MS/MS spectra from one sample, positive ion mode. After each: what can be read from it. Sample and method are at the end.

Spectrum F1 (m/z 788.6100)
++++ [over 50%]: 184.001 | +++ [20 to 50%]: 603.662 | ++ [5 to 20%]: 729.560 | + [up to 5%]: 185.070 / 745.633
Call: Ion formula probably C44H87NO8P+. A better scan would help confirm this. RT = 4593 s

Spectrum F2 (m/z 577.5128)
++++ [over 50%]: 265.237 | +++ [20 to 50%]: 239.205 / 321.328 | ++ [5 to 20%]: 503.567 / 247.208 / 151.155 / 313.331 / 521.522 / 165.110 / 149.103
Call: Composition C37H69O4+; not identified further. A better scan would help confirm this. RT = 4476 s

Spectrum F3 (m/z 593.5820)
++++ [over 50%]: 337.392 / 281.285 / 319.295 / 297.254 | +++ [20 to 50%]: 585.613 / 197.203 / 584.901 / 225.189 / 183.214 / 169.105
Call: Ion formula probably C39H77O3+. A better scan would help confirm this. Some main peaks are unassigned, so the spectrum may be mixed. RT = 4483 s

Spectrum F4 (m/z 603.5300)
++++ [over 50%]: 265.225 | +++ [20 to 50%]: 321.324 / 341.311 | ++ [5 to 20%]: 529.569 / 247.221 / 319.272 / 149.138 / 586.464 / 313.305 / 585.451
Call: Ion formula probably C39H71O4+. RT = 4596 s

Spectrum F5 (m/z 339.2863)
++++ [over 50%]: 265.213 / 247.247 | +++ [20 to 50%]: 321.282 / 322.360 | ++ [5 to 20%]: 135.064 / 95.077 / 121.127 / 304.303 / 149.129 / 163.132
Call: Composition C21H39O3+; not identified further. A better scan would help confirm this. Some main peaks are unassigned, so the spectrum may be mixed. RT = 4585 s

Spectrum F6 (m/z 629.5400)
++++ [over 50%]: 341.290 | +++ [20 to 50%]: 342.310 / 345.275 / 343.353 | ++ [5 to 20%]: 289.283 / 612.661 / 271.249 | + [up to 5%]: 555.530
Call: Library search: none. Formula candidates: C36H73N2O6+ 0.16. RT = 4527 s

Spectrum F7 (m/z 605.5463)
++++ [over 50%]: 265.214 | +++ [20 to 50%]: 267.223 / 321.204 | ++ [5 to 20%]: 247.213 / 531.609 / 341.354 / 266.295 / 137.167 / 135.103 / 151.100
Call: Composition C39H73O4+; not identified further. A better scan would help confirm this. RT = 4600 s

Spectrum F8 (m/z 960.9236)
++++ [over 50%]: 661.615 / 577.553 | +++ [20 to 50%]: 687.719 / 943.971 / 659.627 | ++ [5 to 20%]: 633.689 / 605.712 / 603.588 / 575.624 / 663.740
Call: Ion formula probably C62H122NO5+. RT = 4495 s

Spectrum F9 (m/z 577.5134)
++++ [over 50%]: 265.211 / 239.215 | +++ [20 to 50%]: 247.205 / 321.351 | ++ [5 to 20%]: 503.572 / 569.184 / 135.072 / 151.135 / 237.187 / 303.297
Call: Ion formula probably C37H69O4+. A better scan would help confirm this. RT = 4538 s

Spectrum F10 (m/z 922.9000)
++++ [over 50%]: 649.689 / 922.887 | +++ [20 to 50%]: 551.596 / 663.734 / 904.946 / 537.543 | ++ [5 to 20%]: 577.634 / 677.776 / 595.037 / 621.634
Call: Ion formula probably C59H118NO5+. The selected precursor is its M+2 isotope peak. RT = 4482 s

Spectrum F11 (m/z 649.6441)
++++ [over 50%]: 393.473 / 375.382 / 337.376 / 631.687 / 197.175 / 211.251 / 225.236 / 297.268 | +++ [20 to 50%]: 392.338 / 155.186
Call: Ion formula probably C43H85O3+. A better scan would help confirm this. Some main peaks are unassigned, so the spectrum may be mixed. RT = 4556 s

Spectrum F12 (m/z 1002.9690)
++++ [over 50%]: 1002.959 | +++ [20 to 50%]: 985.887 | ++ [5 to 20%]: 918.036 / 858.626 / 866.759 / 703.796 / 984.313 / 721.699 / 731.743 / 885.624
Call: Ion formula probably C65H128NO5+. A better scan would help confirm this. RT = 4577 s

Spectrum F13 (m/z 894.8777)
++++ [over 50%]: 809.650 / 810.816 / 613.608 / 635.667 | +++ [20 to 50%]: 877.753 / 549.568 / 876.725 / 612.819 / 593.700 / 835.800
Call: Ion formula probably C57H116NO5+. RT = 4559 s

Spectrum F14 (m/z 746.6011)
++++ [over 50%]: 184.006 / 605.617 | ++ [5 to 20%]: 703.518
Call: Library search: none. Formula candidates: C42H85NO7P+ 0.25. RT = 4497 s

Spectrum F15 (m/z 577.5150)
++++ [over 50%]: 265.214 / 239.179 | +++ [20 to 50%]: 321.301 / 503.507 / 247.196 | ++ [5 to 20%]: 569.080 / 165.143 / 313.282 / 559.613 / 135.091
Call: Ion formula probably C37H69O4+. A better scan would help confirm this. RT = 4602 s

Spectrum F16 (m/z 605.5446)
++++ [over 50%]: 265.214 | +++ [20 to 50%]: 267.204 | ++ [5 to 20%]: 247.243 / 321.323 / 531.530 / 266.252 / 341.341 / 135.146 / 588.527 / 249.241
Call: Ion formula probably C39H73O4+. RT = 4536 s

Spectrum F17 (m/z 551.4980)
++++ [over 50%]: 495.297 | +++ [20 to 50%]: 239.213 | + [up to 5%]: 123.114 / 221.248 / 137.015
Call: Composition C35H67O4+; not identified further. A better scan would help confirm this. RT = 4499 s

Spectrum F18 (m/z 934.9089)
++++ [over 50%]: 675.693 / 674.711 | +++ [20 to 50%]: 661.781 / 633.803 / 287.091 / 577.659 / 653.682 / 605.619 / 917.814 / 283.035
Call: Ion formula probably C60H120NO5+. RT = 4522 s

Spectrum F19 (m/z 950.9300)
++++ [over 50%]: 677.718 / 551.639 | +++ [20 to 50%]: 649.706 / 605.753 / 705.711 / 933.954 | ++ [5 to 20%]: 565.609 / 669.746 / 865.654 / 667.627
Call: Ion formula probably C61H122NO5+. The selected precursor is its M+2 isotope peak. RT = 4545 s

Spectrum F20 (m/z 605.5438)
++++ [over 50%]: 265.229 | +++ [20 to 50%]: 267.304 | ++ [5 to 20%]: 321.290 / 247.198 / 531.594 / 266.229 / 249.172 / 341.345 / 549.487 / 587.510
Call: Ion formula probably C39H73O4+. A better scan would help confirm this. RT = 4477 s

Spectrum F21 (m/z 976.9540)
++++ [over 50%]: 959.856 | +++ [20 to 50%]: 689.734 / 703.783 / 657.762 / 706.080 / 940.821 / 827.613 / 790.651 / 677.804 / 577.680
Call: Ion formula probably C63H126NO5+. A better scan would help confirm this. RT = 4611 s

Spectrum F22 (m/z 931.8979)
++++ [over 50%]: 675.696 [C46H91O2+] / 647.671 | +++ [20 to 50%]: 286.952 | ++ [5 to 20%]: 579.513 / 649.776 | + [up to 5%]: 619.729
Call: Ion formula probably C61H119O5+. RT = 4561 s

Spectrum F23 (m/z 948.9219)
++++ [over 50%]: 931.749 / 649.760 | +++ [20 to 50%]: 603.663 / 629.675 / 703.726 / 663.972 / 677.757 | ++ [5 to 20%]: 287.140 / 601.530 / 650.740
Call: Ion formula probably C61H122NO5+. A better scan would help confirm this. RT = 4541 s

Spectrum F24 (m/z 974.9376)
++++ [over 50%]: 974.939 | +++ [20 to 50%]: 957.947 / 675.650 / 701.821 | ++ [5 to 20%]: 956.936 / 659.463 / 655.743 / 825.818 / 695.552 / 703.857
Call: Ion formula probably C63H124NO5+. RT = 4514 s

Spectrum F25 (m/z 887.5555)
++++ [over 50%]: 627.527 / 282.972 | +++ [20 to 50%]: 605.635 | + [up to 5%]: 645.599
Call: Ion formula probably C47H84O13P+. RT = 4570 s

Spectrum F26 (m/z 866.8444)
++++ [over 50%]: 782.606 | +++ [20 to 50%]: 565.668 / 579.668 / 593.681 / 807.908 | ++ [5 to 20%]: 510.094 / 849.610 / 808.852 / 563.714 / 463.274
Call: Ion formula probably C55H112NO5+. A better scan would help confirm this. RT = 4552 s

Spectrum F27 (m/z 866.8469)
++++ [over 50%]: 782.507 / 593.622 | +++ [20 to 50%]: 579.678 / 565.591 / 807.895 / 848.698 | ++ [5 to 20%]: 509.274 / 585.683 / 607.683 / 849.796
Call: Ion formula probably C55H112NO5+. A better scan would help confirm this. RT = 4488 s

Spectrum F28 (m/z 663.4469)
++++ [over 50%]: 495.261 [C30H40O4P+] | +++ [20 to 50%]: 551.324 [C34H48O4P+] / 439.199 [C26H32O4P+] | ++ [5 to 20%]: 607.386 [C38H56O4P+ (loss of C4H8)]
Call: Likely Tris(2,4-di-tert-butylphenyl)phosphate, CC(C)(C)c1ccc(OP(=O)(Oc2ccc(C(C)(C)C)cc2C(C)(C)C)Oc2ccc(C(C)(C)C)cc2C(C)(C)C)c(C(C)(C)C)c1 or a close isomer (C42H63O4P, [M+H]+). Likely class: Organic phosphoric acids and derivatives. RT = 4549 s.
Chance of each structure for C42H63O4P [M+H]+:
43% Tris(2,4-di-tert-butylphenyl)phosphate, CC(C)(C)c1ccc(OP(=O)(Oc2ccc(C(C)(C)C)cc2C(C)(C)C)Oc2ccc(C(C)(C)C)cc2C(C)(C)C)c(C(C)(C)C)c1
4% tris(3,5-ditert-butylphenyl) phosphate, CC(C)(C)c1cc(OP(=O)(Oc2cc(C(C)(C)C)cc(C(C)(C)C)c2)Oc2cc(C(C)(C)C)cc(C(C)(C)C)c2)cc(C(C)(C)C)c1
53% something else

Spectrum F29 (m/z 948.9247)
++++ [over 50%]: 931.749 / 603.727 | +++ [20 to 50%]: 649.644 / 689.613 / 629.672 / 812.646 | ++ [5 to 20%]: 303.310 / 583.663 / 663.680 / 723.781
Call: Ion formula probably C61H122NO5+. RT = 4605 s

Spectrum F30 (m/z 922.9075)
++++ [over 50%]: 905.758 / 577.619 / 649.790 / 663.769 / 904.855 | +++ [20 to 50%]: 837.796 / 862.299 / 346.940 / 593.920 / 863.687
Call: Ion formula probably C59H120NO5+. A better scan would help confirm this. RT = 4622 s

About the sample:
Organism or sample type: Homo sapiens
Instrument: LTQ Orbitrap Velos
Preparation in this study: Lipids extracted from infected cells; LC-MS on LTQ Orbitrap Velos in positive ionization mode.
Material: cells
Time: 72 h post-infection
Treatment: icSARS-CoV delta ORF6 mutant infection
Strain: 2B4
Method: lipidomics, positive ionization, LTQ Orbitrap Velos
Dose: MOI 5
Title: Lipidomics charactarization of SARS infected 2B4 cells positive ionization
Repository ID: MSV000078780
